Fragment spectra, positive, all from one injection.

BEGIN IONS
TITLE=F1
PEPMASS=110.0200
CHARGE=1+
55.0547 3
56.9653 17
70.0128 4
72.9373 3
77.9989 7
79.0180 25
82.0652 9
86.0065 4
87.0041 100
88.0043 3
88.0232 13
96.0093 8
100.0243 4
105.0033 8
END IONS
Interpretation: Likely magnesium adduct ion: MgC2H4N3O+. A better scan would help confirm this. Confidence 0.89. tR 1.7 min.

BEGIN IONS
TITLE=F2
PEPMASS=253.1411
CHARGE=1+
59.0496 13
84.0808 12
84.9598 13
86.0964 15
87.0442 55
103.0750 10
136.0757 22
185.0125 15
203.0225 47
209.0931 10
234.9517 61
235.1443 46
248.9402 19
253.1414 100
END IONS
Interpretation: Low-mass fragments fit 87.0442 C4H7O2+, 86.0964 C5H12N+, 84.0808 C5H10N+, 59.0496 C3H7O+. tR 1.7 min.

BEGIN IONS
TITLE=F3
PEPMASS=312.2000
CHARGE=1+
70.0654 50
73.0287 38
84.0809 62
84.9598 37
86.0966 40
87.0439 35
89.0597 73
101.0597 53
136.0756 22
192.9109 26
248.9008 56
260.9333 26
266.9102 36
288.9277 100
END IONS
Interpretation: Best ion formula, uncertain: C13H30NO7+. A better scan would help confirm this. Confidence 0.73. tR 1.8 min.
Peak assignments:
- 101.0597 C5H9O2+
- 89.0597 C4H9O2+
- 87.0439 C4H7O2+
- 73.0287 C3H5O2+

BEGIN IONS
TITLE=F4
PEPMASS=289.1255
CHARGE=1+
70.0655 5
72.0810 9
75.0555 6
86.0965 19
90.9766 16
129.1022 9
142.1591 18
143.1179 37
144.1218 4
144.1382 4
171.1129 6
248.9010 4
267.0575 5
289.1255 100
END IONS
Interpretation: Low-mass fragments fit 143.1179 C7H15N2O+, 129.1022 C6H13N2O+, 86.0965 C5H12N+, 75.0555 C2H7N2O+, 72.0810 C4H10N+, 70.0655 C4H8N+. tR 1.8 min.

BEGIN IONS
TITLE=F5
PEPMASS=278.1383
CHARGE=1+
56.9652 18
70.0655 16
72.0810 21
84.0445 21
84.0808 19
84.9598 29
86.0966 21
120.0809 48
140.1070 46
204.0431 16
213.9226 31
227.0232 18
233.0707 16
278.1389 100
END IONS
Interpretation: C15H20NO4+; most likely C15H19NO4 as [M+H]+. No structure assigned. tR 1.8 min.

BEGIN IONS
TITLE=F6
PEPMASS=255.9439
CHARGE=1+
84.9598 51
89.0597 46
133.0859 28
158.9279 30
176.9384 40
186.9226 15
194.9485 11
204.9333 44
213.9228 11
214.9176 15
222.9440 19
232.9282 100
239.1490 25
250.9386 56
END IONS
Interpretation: Likely inorganic or metal-containing ion. Confidence 0.80. tR 1.8 min.

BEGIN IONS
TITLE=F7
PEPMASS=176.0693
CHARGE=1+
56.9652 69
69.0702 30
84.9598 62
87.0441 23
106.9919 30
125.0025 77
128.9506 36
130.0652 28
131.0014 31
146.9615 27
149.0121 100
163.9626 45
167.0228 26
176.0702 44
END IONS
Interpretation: Best ion formula, uncertain: C10H10NO2+. A better scan would help confirm this. Much of the strong signal is not assigned to this ion. tR 1.8 min.

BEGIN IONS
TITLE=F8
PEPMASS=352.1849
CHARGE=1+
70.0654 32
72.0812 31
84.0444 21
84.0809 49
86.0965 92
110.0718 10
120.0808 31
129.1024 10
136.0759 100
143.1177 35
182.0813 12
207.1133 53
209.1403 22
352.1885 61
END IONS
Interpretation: Tentatively Ala-Tyr-Val, CC(N)C(=O)NC(Cc1ccc(O)cc1)C(=O)NC(C(=O)O)C(C)C or a related isomer (C17H25N3O5, [M+H]+). Confidence 0.50. tR 1.8 min.
Peak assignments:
- 352.1885 precursor
- 209.1403 C12H19NO2+•
- 207.1133 C11H15N2O2+
- 182.0813 C9H12NO3+
- 143.1177 C7H15N2O+
- 136.0759 C8H10NO+
- 129.1024 C6H13N2O+
- 120.0808 C8H10N+
- 110.0718 C5H8N3+
- 86.0965 C5H12N+
- 84.0809 C5H10N+
- 84.0444 C4H6NO+
- 72.0812 C4H10N+
- 70.0654 C4H8N+

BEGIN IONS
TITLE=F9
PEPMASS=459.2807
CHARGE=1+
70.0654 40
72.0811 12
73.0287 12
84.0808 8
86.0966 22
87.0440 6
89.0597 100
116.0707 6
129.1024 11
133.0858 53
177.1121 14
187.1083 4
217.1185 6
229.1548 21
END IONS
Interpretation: Low-mass fragments fit 129.1024 C6H13N2O+, 116.0707 C5H10NO2+, 89.0597 C4H9O2+, 87.0440 C4H7O2+, 86.0966 C5H12N+, 84.0808 C5H10N+, 73.0287 C3H5O2+, 72.0811 C4H10N+, 70.0654 C4H8N+. Formula candidates: C21H39N4O7+, score 0.11. tR 1.8 min.

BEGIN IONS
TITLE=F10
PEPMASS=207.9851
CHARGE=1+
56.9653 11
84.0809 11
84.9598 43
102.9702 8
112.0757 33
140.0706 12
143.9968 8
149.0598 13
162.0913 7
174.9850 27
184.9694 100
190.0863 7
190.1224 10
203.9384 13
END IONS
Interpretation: Likely calcium adduct ion: CaC6H6N3OS+. Confidence 0.63. tR 1.8 min.

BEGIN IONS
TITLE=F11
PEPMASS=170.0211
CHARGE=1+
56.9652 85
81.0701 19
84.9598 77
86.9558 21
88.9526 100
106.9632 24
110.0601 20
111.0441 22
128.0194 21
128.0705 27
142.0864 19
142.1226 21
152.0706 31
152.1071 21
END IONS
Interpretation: No confident match or formula. tR 1.8 min.

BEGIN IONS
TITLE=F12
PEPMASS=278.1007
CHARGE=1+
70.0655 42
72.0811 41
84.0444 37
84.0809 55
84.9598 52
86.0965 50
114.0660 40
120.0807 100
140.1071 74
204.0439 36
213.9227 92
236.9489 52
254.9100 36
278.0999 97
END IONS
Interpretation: Low-mass fragments fit 140.1071 C8H14NO+, 120.0807 C8H10N+, 114.0660 C4H8N3O+, 86.0965 C5H12N+, 84.0809 C5H10N+, 84.0444 C4H6NO+, 72.0811 C4H10N+, 70.0655 C4H8N+. tR 1.8 min.

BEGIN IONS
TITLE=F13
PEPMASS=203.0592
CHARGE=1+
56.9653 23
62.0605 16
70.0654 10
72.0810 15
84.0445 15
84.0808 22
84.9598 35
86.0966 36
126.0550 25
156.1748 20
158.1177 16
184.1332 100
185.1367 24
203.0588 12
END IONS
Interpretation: Low-mass fragments fit 126.0550 C6H8NO2+, 86.0966 C5H12N+, 84.0808 C5H10N+, 84.0445 C4H6NO+, 72.0810 C4H10N+, 70.0654 C4H8N+, 62.0605 C2H8NO+. tR 1.8 min.

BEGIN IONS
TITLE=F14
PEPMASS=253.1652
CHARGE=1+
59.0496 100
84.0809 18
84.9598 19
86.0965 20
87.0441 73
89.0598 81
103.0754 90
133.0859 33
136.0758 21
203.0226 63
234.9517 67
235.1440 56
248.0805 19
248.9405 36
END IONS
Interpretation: Low-mass fragments fit 136.0758 C8H10NO+, 103.0754 C5H11O2+, 89.0598 C4H9O2+, 86.0965 C5H12N+, 84.0809 C5H10N+, 59.0496 C3H7O+. tR 1.8 min.

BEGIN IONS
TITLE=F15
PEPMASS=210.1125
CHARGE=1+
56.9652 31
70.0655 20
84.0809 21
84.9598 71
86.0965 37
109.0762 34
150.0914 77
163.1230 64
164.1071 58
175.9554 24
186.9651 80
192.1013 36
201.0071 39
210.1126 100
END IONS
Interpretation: C11H16NO3+; most likely C11H15NO3 as [M+H]+. No structure assigned. A better scan would help confirm this. Confidence 0.86. tR 1.8 min.
Structure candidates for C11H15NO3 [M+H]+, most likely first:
- 0.21 2-(2-formylpyrrol-1-yl)-3-methylpentanoic acid, CCC(C)C(C(=O)O)n1cccc1C=O
- 0.09 3-methyl-2-(2-oxo-3H-azepin-1-yl)butanoic acid, CC(C)C(C(=O)O)N1C=CC=CCC1=O
- 0.70 none of these
Peak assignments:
- 210.1126 precursor
- 192.1013 C11H14NO2+ loss of H2O
- 164.1071 C10H14NO+ loss of CH2O2
- 150.0914 C9H12NO+ loss of C2H4O2
- 86.0965 C5H12N+
- 84.0809 C5H10N+
- 70.0655 C4H8N+

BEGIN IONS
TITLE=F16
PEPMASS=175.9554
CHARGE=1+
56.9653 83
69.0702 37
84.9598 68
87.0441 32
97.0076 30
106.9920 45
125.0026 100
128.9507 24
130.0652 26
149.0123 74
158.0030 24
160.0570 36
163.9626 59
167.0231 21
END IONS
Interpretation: Not annotated. tR 1.8 min.

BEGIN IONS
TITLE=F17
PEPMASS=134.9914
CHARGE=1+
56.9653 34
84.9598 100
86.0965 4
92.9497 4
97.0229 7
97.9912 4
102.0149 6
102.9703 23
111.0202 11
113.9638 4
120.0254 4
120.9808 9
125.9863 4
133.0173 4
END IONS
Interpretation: Likely inorganic or metal-containing ion. A better scan would help confirm this. Confidence 0.78. tR 1.8 min.

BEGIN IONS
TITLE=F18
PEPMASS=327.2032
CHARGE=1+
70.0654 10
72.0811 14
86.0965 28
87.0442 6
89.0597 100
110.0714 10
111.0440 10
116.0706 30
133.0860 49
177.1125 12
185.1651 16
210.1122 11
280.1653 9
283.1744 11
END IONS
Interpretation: Low-mass fragments fit 116.0706 C5H10NO2+, 89.0597 C4H9O2+, 87.0442 C4H7O2+, 86.0965 C5H12N+, 72.0811 C4H10N+, 70.0654 C4H8N+. tR 1.8 min.

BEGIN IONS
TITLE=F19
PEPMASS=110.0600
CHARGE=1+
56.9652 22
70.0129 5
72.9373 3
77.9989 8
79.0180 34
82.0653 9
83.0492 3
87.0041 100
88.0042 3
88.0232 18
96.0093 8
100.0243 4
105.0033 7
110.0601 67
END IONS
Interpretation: Ion formula C6H8NO+; adduct and structure open. Possibly formed in the source. Much of the strong signal is not assigned to this ion. tR 1.9 min.

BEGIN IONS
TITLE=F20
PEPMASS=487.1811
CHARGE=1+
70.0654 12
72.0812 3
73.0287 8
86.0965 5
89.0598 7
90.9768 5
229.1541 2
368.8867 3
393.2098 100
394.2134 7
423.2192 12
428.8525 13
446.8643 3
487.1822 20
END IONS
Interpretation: Low-mass fragments fit 89.0598 C4H9O2+, 86.0965 C5H12N+, 73.0287 C3H5O2+, 70.0654 C4H8N+. tR 1.9 min.

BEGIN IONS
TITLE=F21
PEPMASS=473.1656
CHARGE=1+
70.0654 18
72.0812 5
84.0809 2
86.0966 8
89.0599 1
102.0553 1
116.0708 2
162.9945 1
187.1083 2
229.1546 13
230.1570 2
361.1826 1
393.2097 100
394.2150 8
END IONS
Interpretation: Losses from the precursor: SO3 to 393.2097. Low-mass fragments fit 86.0966 C5H12N+, 72.0812 C4H10N+, 70.0654 C4H8N+. tR 1.9 min.

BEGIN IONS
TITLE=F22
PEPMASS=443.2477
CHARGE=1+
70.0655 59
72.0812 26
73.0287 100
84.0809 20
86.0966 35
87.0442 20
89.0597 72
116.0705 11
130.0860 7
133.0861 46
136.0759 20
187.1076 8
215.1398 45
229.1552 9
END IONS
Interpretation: C20H35N4O7+; most likely C20H34N4O7 as [M+H]+. No structure assigned. A better scan would help confirm this. Confidence 0.85. tR 1.9 min.
Peak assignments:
- 229.1552 C11H21N2O3+
- 215.1398 C10H19N2O3+
- 187.1076 C8H15N2O3+
- 136.0759 C8H10NO+
- 130.0860 C6H12NO2+
- 116.0705 C5H10NO2+
- 89.0597 C4H9O2+
- 87.0442 C4H7O2+
- 86.0966 C5H12N+
- 84.0809 C5H10N+
- 73.0287 C3H5O2+
- 72.0812 C4H10N+
- 70.0655 C4H8N+

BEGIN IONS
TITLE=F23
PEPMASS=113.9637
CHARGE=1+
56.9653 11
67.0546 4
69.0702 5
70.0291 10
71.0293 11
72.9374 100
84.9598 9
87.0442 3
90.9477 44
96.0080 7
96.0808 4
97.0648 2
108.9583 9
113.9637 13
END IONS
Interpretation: Likely iron adduct ion: FeC2H4NO+. Confidence 0.97. tR 1.9 min.

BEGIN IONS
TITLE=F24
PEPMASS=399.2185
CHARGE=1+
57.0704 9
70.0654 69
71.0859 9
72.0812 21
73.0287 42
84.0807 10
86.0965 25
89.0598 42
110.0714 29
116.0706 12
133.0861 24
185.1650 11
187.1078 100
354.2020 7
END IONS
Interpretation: Low-mass fragments fit 116.0706 C5H10NO2+, 89.0598 C4H9O2+, 86.0965 C5H12N+, 84.0807 C5H10N+, 73.0287 C3H5O2+, 72.0812 C4H10N+, 71.0859 C5H11+, 70.0654 C4H8N+, 57.0704 C4H9+. tR 1.9 min.

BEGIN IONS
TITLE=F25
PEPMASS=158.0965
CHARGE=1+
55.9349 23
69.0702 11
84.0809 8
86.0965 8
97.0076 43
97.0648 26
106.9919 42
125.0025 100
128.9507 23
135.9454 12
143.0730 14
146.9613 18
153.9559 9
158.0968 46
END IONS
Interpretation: Best ion formula, uncertain: C11H12N+. Possibly formed in the source. Much of the strong signal is not assigned to this ion. tR 1.9 min.

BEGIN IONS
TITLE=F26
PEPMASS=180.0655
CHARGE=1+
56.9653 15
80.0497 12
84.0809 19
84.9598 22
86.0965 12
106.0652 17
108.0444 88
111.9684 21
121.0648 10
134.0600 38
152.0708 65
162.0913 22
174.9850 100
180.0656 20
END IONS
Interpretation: Best ion formula, uncertain: C9H10NO3+. Confidence 0.56. tR 1.9 min.
Peak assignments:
- 180.0656 precursor
- 152.0708 C8H10NO2+ loss of CO
- 134.0600 C8H8NO+ loss of CH2O2
- 121.0648 C8H9O+ loss of CHNO2
- 108.0444 C6H6NO+ loss of C3H4O2
- 106.0652 C7H8N+ loss of C2H2O3
- 80.0497 C5H6N+

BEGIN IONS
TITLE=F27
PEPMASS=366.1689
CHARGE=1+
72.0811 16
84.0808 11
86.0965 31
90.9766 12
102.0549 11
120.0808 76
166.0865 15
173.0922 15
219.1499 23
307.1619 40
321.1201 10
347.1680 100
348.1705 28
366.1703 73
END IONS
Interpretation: Best ion formula, uncertain: C14H28N3O6S+. This ion alone may not settle the call. Confidence 0.61. tR 1.9 min.
Peak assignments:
- 366.1703 precursor
- 219.1499 C13H19N2O+
- 173.0922 C7H13N2O3+
- 166.0865 C9H12NO2+
- 120.0808 C8H10N+
- 102.0549 C4H8NO2+
- 86.0965 C5H12N+
- 84.0808 C5H10N+
- 72.0811 C4H10N+

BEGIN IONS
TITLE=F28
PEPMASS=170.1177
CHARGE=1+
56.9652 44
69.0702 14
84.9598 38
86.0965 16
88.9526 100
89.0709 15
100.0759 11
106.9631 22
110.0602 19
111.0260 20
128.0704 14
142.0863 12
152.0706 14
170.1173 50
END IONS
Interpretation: C9H16NO2+; most likely C9H15NO2 as [M+H]+. No structure assigned. Much of the strong signal is not assigned to this ion. tR 1.9 min.

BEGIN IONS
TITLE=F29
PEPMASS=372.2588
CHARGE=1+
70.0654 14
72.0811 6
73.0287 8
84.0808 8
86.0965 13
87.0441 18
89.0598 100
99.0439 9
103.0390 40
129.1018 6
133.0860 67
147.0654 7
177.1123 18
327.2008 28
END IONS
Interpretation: C16H38NO8+; most likely C16H34O8 as [M+NH4]+. No structure assigned. Confidence 0.81. tR 1.9 min.
Structure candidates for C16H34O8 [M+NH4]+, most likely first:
- 0.13 CCOCCOCCOCCOCCOCCOCCOCCO
- 0.87 none of these
Peak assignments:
- 327.2008 C14H31O8+ loss of C2H7N
- 177.1123 C8H17O4+
- 147.0654 C6H11O4+
- 103.0390 C4H7O3+
- 99.0439 C5H7O2+
- 89.0598 C4H9O2+
- 87.0441 C4H7O2+
- 73.0287 C3H5O2+

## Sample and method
Source: Homo sapiens
Acquired on: Q Exactive
Study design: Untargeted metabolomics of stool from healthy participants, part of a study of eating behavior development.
This injection: method: C18 RP-UHPLC, Q Exactive, positive mode; material: stool; extract: ethanol-water (9:1); clinical group: healthy
Title: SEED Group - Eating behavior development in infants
